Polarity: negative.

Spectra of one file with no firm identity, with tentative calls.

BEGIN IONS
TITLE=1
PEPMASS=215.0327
78.9590 51 O3P-
96.9696 100 H2O4P-
198.9180 8
END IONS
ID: Tentatively 2-C-Methylerythritol 4-phosphate, CC(O)(CO)C(O)COP(=O)(O)O (C5H13O7P, [M-H]-). Likely class: Organic phosphoric acids and derivatives. Confidence 0.55.
Possible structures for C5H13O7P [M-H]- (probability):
  2-C-Methylerythritol 4-phosphate, CC(O)(CO)C(O)COP(=O)(O)O (0.55)
  [(3S,4R)-3,4,5-trihydroxypentyl] dihydrogen phosphate, O=P(O)(O)OCCC(O)C(O)CO (in silico) (0.03)
  none of these (0.42)

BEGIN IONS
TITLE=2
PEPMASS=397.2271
79.9572 74
95.9524 24
96.9601 100 HO4S-
122.9757 5 C2H3O4S-
397.2273 99 C18H37O7S- precursor
END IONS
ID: Tentatively 2-[2-(2-dodecoxyethoxy)ethoxy]ethyl hydrogen sulfate, CCCCCCCCCCCCOCCOCCOCCOS(=O)(=O)O or a related isomer (C18H38O7S, [M-H]-). Confidence 0.57.
Possible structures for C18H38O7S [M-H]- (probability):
  2-[2-(2-dodecoxyethoxy)ethoxy]ethyl hydrogen sulfate, CCCCCCCCCCCCOCCOCCOCCOS(=O)(=O)O (0.57)
  none of these (0.43)

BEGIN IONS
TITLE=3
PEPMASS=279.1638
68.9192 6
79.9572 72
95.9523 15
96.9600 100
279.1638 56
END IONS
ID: Probably not a sample metabolite as such: calcium adduct ion, CaC15H27O2-. Confidence 0.83.

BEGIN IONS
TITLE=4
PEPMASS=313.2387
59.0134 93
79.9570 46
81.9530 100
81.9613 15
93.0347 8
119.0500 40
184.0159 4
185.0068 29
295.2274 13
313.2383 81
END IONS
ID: Best ion formula, uncertain: C18H33O4-.

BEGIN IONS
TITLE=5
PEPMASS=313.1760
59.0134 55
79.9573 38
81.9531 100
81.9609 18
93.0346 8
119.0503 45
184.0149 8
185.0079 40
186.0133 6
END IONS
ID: Low-mass fragments fit 93.0346 C6H5O-, 59.0134 C2H3O2-.

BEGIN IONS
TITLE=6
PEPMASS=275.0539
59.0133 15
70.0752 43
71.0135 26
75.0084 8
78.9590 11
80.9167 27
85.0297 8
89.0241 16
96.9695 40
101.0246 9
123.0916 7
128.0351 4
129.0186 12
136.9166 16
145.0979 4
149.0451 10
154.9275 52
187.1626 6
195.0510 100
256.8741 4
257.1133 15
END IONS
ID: Low-mass fragments fit 149.0451 C5H9O5-, 101.0246 C4H5O3-, 89.0241 C3H5O3-, 85.0297 C4H5O2-, 75.0084 C2H3O3-, 71.0135 C3H3O2-. Often a marker: 89.0241 (lactate); isomers are possible.

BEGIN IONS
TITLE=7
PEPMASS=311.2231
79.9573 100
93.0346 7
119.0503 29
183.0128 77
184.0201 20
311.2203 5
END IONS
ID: Best ion formula, uncertain: C18H31O4-. The call may need more than this one scan.

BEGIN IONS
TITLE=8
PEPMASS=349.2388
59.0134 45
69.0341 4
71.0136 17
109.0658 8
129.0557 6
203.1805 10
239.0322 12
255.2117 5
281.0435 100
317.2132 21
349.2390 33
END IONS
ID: Best ion formula, uncertain: C21H33O4-.

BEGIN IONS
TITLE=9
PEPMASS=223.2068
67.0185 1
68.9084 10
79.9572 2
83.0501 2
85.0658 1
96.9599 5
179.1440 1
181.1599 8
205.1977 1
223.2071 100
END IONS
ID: C15H27O-; most likely C15H28O as [M-H]-. No structure assigned.

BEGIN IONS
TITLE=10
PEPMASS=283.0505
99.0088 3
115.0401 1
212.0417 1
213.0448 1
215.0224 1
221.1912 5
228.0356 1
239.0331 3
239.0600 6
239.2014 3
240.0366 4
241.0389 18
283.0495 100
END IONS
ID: Precursor loses C2H2O to 241.0389, CO2 to 239.0600. Low-mass fragments fit 99.0088 C4H3O3-.

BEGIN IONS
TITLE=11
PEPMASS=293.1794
96.9602 100 HO4S-
102.9489 6
293.1801 93 C14H29O4S- precursor
END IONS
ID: C14H29O4S-; most likely C14H30O4S as [M-H]-. No structure assigned. Confidence 0.94.
Possible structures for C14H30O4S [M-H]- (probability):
  Myristyl sulfate, CCCCCCCCCCCCCCOS(=O)(=O)O (0.30)
  sodium-tetradecyl-sulfate, CCCCC(CC)CCC(CC(C)C)OS(=O)(=O)O (0.11)
  none of these (0.59)

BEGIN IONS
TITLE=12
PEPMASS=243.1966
59.0135 100 C2H3O2-
60.0168 8
END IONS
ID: Tentatively hydroxytetradecanoate, CCCCCCCCCCCC(O)CC(=O)O or a related isomer (C14H28O3, [M-H]-). Confidence 0.51.
Possible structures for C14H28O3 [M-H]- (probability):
  hydroxytetradecanoate, CCCCCCCCCCCC(O)CC(=O)O (0.41)
  none of these (0.59)

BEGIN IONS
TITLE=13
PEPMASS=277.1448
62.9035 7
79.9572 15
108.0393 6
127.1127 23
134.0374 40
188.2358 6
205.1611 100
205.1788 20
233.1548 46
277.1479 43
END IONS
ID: Precursor loses CO2 to 233.1548. Low-mass fragments fit 127.1127 C8H15O-.

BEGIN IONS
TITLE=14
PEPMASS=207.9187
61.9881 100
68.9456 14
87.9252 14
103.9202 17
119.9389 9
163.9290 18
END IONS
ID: Reads as inorganic or metal-containing ion. Confidence 0.80.

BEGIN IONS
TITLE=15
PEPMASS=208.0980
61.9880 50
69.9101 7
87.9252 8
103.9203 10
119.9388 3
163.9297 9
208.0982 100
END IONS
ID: Best ion formula, uncertain: C11H14NO3-. Confidence 0.50.

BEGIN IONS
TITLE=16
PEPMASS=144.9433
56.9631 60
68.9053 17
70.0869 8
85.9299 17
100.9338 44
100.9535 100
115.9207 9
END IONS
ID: Reads as inorganic or metal-containing ion. Confidence 0.80.

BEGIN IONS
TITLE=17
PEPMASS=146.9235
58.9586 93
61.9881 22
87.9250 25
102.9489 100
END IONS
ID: Reads as inorganic or metal-containing ion. Confidence 0.80.

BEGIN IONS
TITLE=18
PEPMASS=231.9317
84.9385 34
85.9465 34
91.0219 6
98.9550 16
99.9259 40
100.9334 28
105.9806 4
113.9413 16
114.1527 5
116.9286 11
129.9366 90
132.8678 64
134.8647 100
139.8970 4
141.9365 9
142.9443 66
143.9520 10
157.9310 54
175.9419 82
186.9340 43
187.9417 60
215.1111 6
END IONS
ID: Reads as inorganic or metal-containing ion. Confidence 0.65.

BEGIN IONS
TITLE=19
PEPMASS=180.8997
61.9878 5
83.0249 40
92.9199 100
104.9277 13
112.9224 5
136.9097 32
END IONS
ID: Reads as inorganic or metal-containing ion. Confidence 0.80.

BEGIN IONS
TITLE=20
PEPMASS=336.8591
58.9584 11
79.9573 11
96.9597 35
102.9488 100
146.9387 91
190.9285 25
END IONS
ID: Reads as inorganic or metal-containing ion. Confidence 0.80.

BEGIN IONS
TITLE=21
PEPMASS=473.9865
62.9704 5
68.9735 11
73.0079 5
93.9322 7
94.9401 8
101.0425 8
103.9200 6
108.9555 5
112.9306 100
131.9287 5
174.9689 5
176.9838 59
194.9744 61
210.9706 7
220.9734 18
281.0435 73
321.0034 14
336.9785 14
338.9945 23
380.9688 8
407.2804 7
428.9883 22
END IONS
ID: Reads as inorganic or metal-containing ion. Confidence 0.80.

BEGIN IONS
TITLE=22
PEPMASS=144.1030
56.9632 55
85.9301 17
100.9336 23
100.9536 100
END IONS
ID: The ion is C7H14NO2-. Much of the strong signal is not assigned to this ion.
